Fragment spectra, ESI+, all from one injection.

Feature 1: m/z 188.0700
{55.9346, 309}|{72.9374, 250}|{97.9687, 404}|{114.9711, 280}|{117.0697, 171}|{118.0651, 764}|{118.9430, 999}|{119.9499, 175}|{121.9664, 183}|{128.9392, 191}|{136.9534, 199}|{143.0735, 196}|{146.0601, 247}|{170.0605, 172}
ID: Best ion formula, uncertain: C11H10NO2+. Some main peaks are unassigned, so the spectrum may be mixed. RT 3.9 min.

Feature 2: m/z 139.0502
{66.0339, 92} = C4H4N+ (C2H3NO2 lost)|{68.0494, 58} = C4H6N+ (C2HNO2 lost)|{80.9735, 87}|{92.0496, 121}|{93.0450, 999} = C5H5N2+ (CH2O2 lost)|{94.0483, 65}|{95.0606, 248} = C5H7N2+ (CO2 lost)|{97.0395, 67} = C4H5N2O+ (C2H2O lost)|{98.9844, 734}|{118.9212, 35}|{120.0443, 136}|{121.0399, 982} = C6H5N2O+ (H2O lost)|{122.0432, 74}|{139.0504, 183} = precursor
ID: [M+H]+ of C6H6N2O2, probably Urocanic acid, O=C(O)C=Cc1cnc[nH]1. RT 2.5 min.
Possible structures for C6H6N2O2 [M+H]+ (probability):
- Urocanic acid, O=C(O)C=Cc1cnc[nH]1 84%
- other 16%

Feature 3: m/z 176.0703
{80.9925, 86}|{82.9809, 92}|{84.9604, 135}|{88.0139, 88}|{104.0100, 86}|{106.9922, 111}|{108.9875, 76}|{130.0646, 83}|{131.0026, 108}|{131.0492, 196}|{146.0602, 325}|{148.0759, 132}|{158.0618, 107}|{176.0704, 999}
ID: C10H10NO2+; most likely C10H9NO2 as [M+H]+. No structure assigned. RT 4.1 min.

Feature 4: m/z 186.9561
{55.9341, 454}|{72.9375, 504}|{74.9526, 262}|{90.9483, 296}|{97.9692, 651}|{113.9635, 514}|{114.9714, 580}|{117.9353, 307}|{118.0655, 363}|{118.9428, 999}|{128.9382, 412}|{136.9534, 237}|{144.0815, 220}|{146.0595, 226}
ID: Reads as inorganic or metal-containing ion. RT 3.3 min.

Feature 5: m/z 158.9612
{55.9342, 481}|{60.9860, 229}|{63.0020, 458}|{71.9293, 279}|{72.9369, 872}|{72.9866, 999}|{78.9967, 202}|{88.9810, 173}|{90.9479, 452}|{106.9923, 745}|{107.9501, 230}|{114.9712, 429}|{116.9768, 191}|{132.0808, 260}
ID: Reads as inorganic or metal-containing ion. RT 3.3 min.

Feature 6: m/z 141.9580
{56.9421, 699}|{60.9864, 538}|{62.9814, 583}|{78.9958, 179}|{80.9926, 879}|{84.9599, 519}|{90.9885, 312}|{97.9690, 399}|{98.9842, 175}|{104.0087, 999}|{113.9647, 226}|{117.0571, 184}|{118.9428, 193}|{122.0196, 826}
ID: Reads as inorganic or metal-containing ion. A better scan would help confirm this. RT 3.2 min.

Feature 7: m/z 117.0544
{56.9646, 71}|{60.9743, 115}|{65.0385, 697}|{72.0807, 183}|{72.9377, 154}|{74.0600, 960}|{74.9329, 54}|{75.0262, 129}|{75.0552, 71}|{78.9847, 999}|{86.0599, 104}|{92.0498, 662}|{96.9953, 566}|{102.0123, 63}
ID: Best ion formula, uncertain: C5H9O3+. The call may need more than this one scan. Some main peaks are unassigned, so the spectrum may be mixed. RT 4.2 min.

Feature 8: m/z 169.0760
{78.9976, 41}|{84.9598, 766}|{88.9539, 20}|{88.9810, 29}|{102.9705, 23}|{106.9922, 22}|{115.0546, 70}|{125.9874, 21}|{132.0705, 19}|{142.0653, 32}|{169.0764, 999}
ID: Composition C11H9N2+; not identified further. May be an in-source fragment. RT 3.0 min.

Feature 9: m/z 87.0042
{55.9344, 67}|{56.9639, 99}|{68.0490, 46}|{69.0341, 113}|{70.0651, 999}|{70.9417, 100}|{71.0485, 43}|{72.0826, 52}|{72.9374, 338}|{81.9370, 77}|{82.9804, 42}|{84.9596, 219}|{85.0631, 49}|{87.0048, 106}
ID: Reads as inorganic or metal-containing ion. RT 3.1 min.

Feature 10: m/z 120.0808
{56.9652, 60}|{65.0388, 535} = C5H5+ (C3H5N lost)|{72.9367, 70}|{78.9844, 999}|{79.9833, 72}|{81.0694, 63} = C6H9+ (C2HN lost)|{91.0545, 142} = C7H7+ (CH3N lost)|{92.0496, 562} = C6H6N+ (C2H4 lost)|{95.0852, 64}|{96.9958, 510}|{103.0542, 315} = C8H7+ (NH3 lost)|{105.0451, 98}|{108.0681, 69}|{120.0812, 112} = precursor
ID: Composition C8H10N+; not identified further. A better scan would help confirm this. RT 4.4 min.

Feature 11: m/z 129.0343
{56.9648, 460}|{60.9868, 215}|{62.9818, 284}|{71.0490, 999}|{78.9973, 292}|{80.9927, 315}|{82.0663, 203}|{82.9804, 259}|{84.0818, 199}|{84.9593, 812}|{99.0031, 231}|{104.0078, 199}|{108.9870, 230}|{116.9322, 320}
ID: Low-mass fragments fit 82.0663 C5H8N+. No confident formula. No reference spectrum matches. RT 4.4 min.

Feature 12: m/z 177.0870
{68.0494, 130} = C4H6N+|{70.0651, 999} = C4H8N+|{86.0600, 105} = C4H8NO+ (C2H5NO3 lost)|{96.0686, 25}|{98.9841, 37}|{113.0713, 117} = C5H9N2O+ (CH2O2 + H2O lost)|{114.0542, 43} = C5H8NO2+ (CH5NO2 lost)|{116.0711, 38}|{118.0865, 320} = C5H12NO2+ (CHNO2 lost)|{118.9208, 112}|{136.9311, 220}|{154.9428, 52}|{172.9531, 23}
ID: C6H13N2O4+; most likely C6H12N2O4 as [M+H]+. No structure assigned. RT 2.4 min.
Possible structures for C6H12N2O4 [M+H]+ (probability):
- 2-amino-5-(carboxyamino)pentanoic acid, NC(CCCNC(=O)O)C(=O)O 17%
- NC(CCCC(=O)NO)C(=O)O (in silico) 3%
- other 80%

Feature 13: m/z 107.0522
{56.9645, 52}|{61.0107, 999} = C2H5S+ (C2H6O lost)|{62.0128, 42}|{63.0062, 48}|{68.9819, 23}|{72.9370, 48}|{78.0127, 20}|{79.0212, 243} = C2H7OS+ (C2H4 lost)|{81.9368, 35}|{86.9936, 44}|{90.9481, 71}|{99.9478, 94}|{107.0529, 144} = precursor
ID: C4H11OS+; most likely C4H10OS as [M+H]+. No structure assigned. RT 4.3 min.
Possible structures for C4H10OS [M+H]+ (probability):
- Diethyl sulfoxide, CCS(=O)CC 17%
- other 83%

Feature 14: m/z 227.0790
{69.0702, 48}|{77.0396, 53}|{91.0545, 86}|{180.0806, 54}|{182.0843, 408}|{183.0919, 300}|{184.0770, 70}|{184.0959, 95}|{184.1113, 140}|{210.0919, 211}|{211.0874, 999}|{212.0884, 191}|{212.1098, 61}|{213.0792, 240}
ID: Composition C11H12N2NaO2+; not identified further. Another ion of the same compound would help confirm this. Some main peaks are unassigned, so the spectrum may be mixed. RT 2.9 min.

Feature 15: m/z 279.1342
{133.0501, 165} = C5H9O4+|{147.0920, 999} = C9H11N2+|{148.0959, 110}|{201.0471, 33}|{215.0495, 26}|{238.9378, 25}
ID: Best ion formula, uncertain: C14H19N2O4+. RT 2.9 min.
Possible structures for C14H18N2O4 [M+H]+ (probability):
- alpha-ribazole, Cc1cc2ncn(C3OC(CO)C(O)C3O)c2cc1C 47%
- other 53%

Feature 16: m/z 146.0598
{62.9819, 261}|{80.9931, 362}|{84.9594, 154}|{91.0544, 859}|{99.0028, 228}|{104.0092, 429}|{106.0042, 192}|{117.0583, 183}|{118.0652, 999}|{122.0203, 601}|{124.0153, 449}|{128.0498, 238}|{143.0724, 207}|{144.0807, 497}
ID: Composition C9H8NO+; not identified further. Some main peaks are unassigned, so the spectrum may be mixed. RT 3.0 min.

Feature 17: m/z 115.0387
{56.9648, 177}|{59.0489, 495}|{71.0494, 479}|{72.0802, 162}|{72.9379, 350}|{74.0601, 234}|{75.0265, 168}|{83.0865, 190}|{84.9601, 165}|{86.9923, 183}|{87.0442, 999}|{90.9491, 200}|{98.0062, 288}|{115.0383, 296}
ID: Mass differences fit CO to 87.0442, CO2 to 71.0494. Low-mass fragments fit 87.0442 C4H7O2+, 59.0489 C3H7O+. No confident formula. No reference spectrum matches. RT 4.6 min.

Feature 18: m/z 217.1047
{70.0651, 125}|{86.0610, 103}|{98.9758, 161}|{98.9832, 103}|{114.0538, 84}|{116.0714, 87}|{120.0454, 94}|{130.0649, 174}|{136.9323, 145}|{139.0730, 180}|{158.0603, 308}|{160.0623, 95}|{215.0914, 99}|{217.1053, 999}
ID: Low-mass fragments fit 70.0651 C4H8N+. Possible markers: 70.0651 (proline immonium). No confident formula. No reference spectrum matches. RT 2.6 min.

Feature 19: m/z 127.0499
{55.9341, 44}|{56.9646, 81}|{60.9867, 42}|{78.9971, 48}|{81.0450, 38}|{82.0147, 37}|{82.0285, 184} = C4H4NO+ (CH3NO lost)|{82.9801, 50}|{84.0446, 296} = C4H6NO+ (HNCO lost)|{84.9598, 999}|{96.0087, 55} = C4H2NO2+ (CH5N lost)|{109.0396, 171} = C5H5N2O+ (H2O lost)|{110.0238, 422} = C5H4NO2+ (NH3 lost)|{127.0512, 161} = precursor
ID: C5H7N2O2+; most likely C5H6N2O2 as [M+H]+. No structure assigned. Class: Diazines. RT 4.1 min.
Possible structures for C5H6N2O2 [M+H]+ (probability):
- 2-hydroxy-3-methylpyrimidin-4-one, Cn1c(=O)cc[nH]c1=O 8%
- Thymine, Cc1cnc(O)nc1O 8%
- other 84%

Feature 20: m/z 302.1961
{62.0602, 25}|{81.0701, 81} = C6H9+|{84.0807, 42} = C5H10N+|{102.0916, 999} = C5H12NO+|{103.0951, 63}|{123.1173, 273} = C9H15+|{124.1204, 39}|{128.1071, 49} = C7H14NO+|{136.0392, 22}|{302.1968, 222} = precursor
ID: [M+H]+ of C15H27NO5; a weak lead is CC1(C)CC(OC(=O)CCC(=O)O)CC(C)(C)N1CCO or something close to it. RT 2.6 min.
Possible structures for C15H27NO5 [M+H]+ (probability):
- CC1(C)CC(OC(=O)CCC(=O)O)CC(C)(C)N1CCO 38%
- CC1(C)CC(O)CC(C)(C)N1CCOC(=O)CCC(=O)O 5%
- CCON1C(C)(C)CC(OC(=O)CCC(=O)O)CC1(C)C 4%
- CC(O)N1C(C)(C)CC(OC(=O)CCC(=O)O)CC1(C)C 3%
- other 50%

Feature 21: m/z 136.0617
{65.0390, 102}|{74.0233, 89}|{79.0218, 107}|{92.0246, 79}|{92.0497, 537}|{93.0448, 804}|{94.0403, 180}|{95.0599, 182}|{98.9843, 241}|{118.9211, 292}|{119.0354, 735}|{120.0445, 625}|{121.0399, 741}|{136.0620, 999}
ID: Composition C5H6N5+; not identified further. A better scan would help confirm this. RT 2.4 min.

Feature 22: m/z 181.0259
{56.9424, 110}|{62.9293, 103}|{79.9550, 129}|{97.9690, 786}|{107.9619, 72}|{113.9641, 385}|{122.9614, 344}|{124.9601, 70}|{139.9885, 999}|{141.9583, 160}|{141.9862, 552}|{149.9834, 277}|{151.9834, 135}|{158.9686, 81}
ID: Reads as inorganic or metal-containing ion. RT 2.3 min.

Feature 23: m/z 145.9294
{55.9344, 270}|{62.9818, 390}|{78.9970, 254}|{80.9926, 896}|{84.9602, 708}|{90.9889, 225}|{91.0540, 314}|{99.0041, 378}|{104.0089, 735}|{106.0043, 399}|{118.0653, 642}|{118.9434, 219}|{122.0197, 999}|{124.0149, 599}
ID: No confident formula. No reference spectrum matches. RT 3.4 min.

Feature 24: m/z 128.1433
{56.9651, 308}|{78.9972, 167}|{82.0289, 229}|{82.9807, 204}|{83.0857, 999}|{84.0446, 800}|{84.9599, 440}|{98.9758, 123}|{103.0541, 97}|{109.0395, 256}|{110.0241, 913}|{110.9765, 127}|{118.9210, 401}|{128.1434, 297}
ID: Composition C8H18N+; not identified further. Some main peaks are unassigned, so the spectrum may be mixed. RT 2.7 min.

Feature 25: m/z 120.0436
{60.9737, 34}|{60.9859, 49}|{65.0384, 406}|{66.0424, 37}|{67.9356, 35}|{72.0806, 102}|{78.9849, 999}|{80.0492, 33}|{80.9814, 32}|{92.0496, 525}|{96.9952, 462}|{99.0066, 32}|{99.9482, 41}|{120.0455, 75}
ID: Composition C7H6NO+; not identified further. Some main peaks are unassigned, so the spectrum may be mixed. RT 3.4 min.

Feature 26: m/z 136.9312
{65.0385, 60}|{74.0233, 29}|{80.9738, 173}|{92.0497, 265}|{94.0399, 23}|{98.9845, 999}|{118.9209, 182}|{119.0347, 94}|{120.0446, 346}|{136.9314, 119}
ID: Mass differences fit H2O to 118.9209. No confident formula. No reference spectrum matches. RT 2.4 min.

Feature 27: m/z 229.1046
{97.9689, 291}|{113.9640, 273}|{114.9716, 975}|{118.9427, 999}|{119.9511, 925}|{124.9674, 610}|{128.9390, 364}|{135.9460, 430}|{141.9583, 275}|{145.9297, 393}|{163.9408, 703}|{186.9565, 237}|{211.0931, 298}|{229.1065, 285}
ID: Reads as inorganic or metal-containing ion. RT 4.1 min.

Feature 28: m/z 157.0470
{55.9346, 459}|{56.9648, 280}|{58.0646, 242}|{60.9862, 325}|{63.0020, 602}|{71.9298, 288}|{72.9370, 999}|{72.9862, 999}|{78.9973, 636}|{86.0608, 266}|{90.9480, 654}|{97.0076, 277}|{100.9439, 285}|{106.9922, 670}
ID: No confident formula. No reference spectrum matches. RT 3.7 min.

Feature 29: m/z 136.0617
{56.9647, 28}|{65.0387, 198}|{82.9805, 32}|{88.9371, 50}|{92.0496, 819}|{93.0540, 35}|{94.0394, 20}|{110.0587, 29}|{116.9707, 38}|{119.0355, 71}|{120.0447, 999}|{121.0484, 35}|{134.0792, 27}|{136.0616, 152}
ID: Best ion formula, uncertain: C5H6N5+. Some main peaks are unassigned, so the spectrum may be mixed. RT 4.4 min.

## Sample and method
Species: Pseudomonas aurantiaca
Instrument: maXis
Preparation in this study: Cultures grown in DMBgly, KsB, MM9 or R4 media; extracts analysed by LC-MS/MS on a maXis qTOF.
Strain: PB-St2
Data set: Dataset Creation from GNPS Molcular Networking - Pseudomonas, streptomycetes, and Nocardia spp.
